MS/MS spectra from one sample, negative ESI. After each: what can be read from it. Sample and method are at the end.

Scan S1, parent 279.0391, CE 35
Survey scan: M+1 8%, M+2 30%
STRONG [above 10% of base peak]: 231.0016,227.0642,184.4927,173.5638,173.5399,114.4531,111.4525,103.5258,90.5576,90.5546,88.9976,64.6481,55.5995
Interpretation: Ion formula C9H12ClN2O6-; adduct and structure open. This ion alone may not settle the call. Much of the strong signal is not assigned to this ion. It comes off at 2.7 min.

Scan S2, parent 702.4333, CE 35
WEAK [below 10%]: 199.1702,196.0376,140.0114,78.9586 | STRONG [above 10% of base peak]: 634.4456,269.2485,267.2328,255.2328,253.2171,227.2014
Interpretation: A weak lead: PE 28:0, C33H66NO8P, [M-H+HCOONa]-. This ion alone may not settle the call. The spectrum may be mixed. It comes off at 11.4 min.
Peak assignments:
  199.1702: C12H23O2-
  227.2014: C14H27O2-
  253.2171: C16H29O2-
  255.2328: C16H31O2-
  267.2328: C17H31O2-
  269.2485: C17H33O2-
  634.4456: C33H65NO8P- (loss of CHNaO2)

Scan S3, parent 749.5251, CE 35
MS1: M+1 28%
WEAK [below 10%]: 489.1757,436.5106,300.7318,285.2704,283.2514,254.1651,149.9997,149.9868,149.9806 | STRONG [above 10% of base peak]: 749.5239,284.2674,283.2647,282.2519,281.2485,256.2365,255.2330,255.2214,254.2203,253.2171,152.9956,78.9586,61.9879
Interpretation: Tentative composition C40H76O10P-. What was isolated is the M+2 isotope of that ion. It comes off at 10.2 min.

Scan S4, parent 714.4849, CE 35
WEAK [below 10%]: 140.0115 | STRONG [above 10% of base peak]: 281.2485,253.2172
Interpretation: Formula candidates: C35H74NO9P2- 0.67. If C35H74NO9P2-: main product ions: 281.2485 C18H33O2-, 253.2172 C16H29O2-. It comes off at 11.9 min.

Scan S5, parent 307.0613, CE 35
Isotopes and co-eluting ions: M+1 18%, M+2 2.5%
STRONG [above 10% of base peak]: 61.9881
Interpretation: Formula candidates: C10H15N2O7S- 0.13. It comes off at 2.5 min.

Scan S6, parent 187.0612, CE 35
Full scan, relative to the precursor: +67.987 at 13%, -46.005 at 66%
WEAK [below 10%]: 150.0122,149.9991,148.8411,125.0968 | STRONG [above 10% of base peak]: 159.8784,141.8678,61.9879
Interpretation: Tentative composition C8H11O5-. This ion alone may not settle the call. Much of the strong signal is not assigned to this ion. It comes off at 5.1 min.

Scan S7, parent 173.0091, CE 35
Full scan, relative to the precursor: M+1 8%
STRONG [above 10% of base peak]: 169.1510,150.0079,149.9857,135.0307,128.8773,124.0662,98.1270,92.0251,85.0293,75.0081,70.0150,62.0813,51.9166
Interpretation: Likely formula C6H6O6 ([M-H]-, ion C6H5O6-). Much of the strong signal is not assigned to this ion. It comes off at 1.8 min.

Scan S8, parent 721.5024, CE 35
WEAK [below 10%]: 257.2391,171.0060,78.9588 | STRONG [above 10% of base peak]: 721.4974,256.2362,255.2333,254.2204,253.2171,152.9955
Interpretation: Tentative composition C38H74O10P-. The spectrum may be mixed. It comes off at 11.4 min.
Peak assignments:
  78.9588: O3P-
  152.9955: C3H6O5P-
  253.2171: C16H29O2-
  255.2333: C16H31O2-
  721.4974: C38H74O10P- precursor

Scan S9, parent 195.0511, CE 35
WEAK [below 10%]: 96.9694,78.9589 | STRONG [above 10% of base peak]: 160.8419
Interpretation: Tentative composition C6H11O7-. Much of the strong signal is not assigned to this ion. The spectrum may be mixed. It comes off at 0.8 min.

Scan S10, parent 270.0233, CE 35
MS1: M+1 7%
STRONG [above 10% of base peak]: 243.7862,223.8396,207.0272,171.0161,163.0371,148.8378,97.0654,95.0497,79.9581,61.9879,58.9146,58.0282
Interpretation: Not annotated. It comes off at 5.0 min.

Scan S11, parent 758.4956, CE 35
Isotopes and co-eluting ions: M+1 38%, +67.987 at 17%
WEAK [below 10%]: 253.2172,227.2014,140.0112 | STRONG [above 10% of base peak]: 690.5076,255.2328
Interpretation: Probably PE 32:0, C37H74NO8P, as [M-H+HCOONa]-. This ion alone may not settle the call. It comes off at 11.3 min.
Peak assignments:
  227.2014: C14H27O2-
  253.2172: C16H29O2-
  255.2328: C16H31O2-
  690.5076: C37H73NO8P- (loss of CHNaO2)

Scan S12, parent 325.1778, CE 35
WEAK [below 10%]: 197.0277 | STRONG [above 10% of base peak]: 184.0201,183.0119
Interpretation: Likely iron adduct ion: FeC12H33N2O4-. It comes off at 11.9 min.

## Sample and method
Source: Vibrio cholerae
Acquired on: Thermo Fusion Orbitrap
This injection: material: bacterial cells; method: rp neg; strain: N16961 background; factor: mutanat; sample source: Bacterial origin
Title: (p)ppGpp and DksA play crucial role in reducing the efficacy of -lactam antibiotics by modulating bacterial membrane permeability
